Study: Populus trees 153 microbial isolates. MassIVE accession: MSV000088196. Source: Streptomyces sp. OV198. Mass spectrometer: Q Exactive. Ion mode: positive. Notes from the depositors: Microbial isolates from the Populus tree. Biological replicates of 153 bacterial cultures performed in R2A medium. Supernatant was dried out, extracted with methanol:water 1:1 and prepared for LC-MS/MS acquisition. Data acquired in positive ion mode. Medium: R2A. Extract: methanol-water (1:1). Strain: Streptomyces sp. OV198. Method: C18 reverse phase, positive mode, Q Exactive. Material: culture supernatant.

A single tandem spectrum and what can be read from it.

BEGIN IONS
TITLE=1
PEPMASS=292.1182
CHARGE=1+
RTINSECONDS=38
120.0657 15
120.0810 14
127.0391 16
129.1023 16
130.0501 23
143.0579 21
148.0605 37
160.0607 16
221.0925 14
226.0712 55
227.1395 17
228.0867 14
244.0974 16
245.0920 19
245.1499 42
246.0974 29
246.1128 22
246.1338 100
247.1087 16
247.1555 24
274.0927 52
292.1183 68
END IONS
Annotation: Tentative composition C15H18NO5+. This scan alone may not settle the call.
